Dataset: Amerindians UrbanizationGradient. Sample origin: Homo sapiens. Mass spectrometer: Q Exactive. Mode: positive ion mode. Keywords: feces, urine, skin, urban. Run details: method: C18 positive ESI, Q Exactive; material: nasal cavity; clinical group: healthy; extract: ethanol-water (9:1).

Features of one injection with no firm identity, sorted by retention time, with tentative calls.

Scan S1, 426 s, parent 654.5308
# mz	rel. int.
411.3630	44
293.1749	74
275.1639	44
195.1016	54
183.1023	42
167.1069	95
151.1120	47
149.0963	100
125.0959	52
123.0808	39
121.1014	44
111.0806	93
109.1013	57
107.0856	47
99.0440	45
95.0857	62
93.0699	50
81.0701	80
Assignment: C38H72NO7+; most likely C38H68O7 as [M+NH4]+. No structure assigned.
Peak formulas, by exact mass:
81.0701 C6H9+
93.0699 C7H9+
95.0857 C7H11+
99.0440 C5H7O2+
107.0856 C8H11+
109.1013 C8H13+
111.0806 C7H11O+
149.0963 C10H13O+
151.1120 C10H15O+
167.1069 C10H15O2+
183.1023 C10H15O3+
195.1016 C11H15O3+
275.1639 C17H23O3+
293.1749 C17H25O4+

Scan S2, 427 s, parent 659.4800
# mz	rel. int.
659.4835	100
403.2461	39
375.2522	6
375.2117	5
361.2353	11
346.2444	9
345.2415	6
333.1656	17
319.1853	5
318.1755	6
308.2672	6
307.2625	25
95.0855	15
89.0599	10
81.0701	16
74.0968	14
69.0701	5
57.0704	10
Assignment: By mass alone: 95.0855 C7H11+, 89.0599 C4H9O2+, 81.0701 C6H9+, 74.0968 C4H12N+, 69.0701 C5H9+, 57.0704 C4H9+. Often a marker: 89.0599 (polyethylene glycol unit); isomers are possible. Formula: undetermined. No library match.

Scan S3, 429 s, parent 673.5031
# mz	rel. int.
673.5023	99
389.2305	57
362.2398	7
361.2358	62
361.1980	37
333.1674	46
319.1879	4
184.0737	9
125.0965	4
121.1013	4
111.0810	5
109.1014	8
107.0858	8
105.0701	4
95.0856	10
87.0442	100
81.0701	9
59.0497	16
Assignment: By mass alone: 109.1014 C8H13+, 107.0858 C8H11+, 95.0856 C7H11+, 87.0442 C4H7O2+, 81.0701 C6H9+, 59.0497 C3H7O+. Formula: undetermined. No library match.

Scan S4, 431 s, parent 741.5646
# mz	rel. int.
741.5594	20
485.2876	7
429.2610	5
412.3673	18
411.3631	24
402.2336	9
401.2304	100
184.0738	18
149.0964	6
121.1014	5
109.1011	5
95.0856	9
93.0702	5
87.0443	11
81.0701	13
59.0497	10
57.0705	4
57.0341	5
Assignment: By mass alone: 149.0964 C10H13O+, 109.1011 C8H13+, 95.0856 C7H11+, 93.0702 C7H9+, 87.0443 C4H7O2+, 81.0701 C6H9+, 59.0497 C3H7O+, 57.0341 C3H5O+. Formula candidates: C41H77N2O9+, score 0.11. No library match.

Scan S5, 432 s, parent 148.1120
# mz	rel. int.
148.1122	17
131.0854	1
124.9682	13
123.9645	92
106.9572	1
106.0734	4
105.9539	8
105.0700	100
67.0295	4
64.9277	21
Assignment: Composition C10H14N+; not identified further. A better scan would help confirm this. Some main peaks are unassigned, so the spectrum may be mixed.

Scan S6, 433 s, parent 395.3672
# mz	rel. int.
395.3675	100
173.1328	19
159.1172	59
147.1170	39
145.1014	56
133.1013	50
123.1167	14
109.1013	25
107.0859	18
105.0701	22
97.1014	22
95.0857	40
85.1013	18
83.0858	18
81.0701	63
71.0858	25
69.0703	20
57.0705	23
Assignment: C29H47+; most likely C29H50O2 as [M+H-2H2O]+. No structure assigned.
Peak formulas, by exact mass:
57.0705 C4H9+
69.0703 C5H9+
71.0858 C5H11+
81.0701 C6H9+
83.0858 C6H11+
85.1013 C6H13+
95.0857 C7H11+
97.1014 C7H13+
105.0701 C8H9+
107.0859 C8H11+
109.1013 C8H13+
123.1167 C9H15+
145.1014 C11H13+
147.1170 C11H15+
159.1172 C12H15+
173.1328 C13H17+
395.3675 C29H47+ precursor

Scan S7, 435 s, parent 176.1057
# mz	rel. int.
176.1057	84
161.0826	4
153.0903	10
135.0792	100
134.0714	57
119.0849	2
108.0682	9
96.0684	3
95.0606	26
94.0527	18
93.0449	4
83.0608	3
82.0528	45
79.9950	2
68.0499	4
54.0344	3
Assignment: By mass alone: 134.0714 C7H8N3+. Formula: undetermined. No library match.

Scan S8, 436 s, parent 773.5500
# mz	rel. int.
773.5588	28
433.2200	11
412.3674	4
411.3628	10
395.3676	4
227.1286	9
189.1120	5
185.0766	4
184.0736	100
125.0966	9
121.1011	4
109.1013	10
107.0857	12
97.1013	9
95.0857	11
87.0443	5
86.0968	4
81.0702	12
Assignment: By mass alone: 109.1013 C8H13+, 107.0857 C8H11+, 97.1013 C7H13+, 95.0857 C7H11+, 81.0702 C6H9+. Formula: undetermined. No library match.

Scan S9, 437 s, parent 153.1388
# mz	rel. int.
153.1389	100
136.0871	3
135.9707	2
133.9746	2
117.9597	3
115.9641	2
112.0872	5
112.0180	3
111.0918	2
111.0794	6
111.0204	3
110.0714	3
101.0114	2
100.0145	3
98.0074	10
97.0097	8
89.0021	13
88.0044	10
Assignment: Composition C9H17N2+; not identified further. This ion alone may not settle the call.

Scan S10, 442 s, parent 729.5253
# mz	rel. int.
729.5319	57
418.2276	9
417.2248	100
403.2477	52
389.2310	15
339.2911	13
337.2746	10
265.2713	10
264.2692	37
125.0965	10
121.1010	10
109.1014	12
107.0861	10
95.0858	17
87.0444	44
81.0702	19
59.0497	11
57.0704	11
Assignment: By mass alone: 109.1014 C8H13+, 107.0861 C8H11+, 95.0858 C7H11+, 87.0444 C4H7O2+, 81.0702 C6H9+, 59.0497 C3H7O+, 57.0704 C4H9+. Formula: undetermined. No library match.

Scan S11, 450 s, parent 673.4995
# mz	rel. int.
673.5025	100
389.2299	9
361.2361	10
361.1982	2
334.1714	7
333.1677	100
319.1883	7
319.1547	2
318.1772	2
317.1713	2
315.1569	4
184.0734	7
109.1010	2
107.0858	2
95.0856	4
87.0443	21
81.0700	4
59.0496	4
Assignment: By mass alone: 87.0443 C4H7O2+. Formula candidates: C36H69N2O9+, score 0.09. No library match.

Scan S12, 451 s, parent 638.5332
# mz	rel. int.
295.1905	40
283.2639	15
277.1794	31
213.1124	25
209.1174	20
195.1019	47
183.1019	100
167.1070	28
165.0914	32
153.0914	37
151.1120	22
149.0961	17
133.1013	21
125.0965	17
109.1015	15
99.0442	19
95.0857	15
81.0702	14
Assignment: By mass alone: 151.1120 C10H15O+, 109.1015 C8H13+, 95.0857 C7H11+, 81.0702 C6H9+. Formula candidates: C38H72NO6+, score 0.37. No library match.

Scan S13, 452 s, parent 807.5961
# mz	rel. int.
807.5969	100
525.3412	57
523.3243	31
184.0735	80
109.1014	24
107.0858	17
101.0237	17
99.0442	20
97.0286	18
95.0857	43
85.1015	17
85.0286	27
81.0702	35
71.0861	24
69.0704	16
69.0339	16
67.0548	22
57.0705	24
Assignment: By mass alone: 109.1014 C8H13+, 107.0858 C8H11+, 101.0237 C4H5O3+, 97.0286 C5H5O2+, 95.0857 C7H11+, 85.1015 C6H13+, 85.0286 C4H5O2+, 81.0702 C6H9+, 71.0861 C5H11+, 69.0704 C5H9+, 69.0339 C4H5O+, 67.0548 C5H7+, 57.0705 C4H9+. Formula: undetermined. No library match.

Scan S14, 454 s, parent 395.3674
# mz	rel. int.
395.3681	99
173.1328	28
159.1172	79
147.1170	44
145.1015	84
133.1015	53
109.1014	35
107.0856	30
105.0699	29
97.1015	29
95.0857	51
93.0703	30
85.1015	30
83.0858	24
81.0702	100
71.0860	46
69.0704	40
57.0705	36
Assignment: C29H47+; most likely C29H50O2 as [M+H-2H2O]+. No structure assigned. Class: Steroids and steroid derivatives.
Peak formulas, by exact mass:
57.0705 C4H9+
69.0704 C5H9+
71.0860 C5H11+
81.0702 C6H9+
83.0858 C6H11+
85.1015 C6H13+
93.0703 C7H9+
95.0857 C7H11+
97.1015 C7H13+
105.0699 C8H9+
107.0856 C8H11+
109.1014 C8H13+
145.1015 C11H13+
147.1170 C11H15+
159.1172 C12H15+
173.1328 C13H17+
395.3681 C29H47+ precursor

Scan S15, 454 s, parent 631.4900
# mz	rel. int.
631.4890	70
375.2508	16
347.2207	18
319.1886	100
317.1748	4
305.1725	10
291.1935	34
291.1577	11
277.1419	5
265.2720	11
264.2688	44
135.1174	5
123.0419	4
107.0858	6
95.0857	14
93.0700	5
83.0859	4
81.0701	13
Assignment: Ion formula probably C37H68NaO6+.
Peak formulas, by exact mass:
81.0701 C6H9+
93.0700 C7H9+
95.0857 C7H11+
107.0858 C8H11+
123.0419 C5H8NaO2+
135.1174 C10H15+
277.1419 C14H22NaO4+
291.1577 C15H24NaO4+
291.1935 C16H28NaO3+
305.1725 C16H26NaO4+
319.1886 C17H28NaO4+
375.2508 C21H36NaO4+
631.4890 C37H68NaO6+ precursor
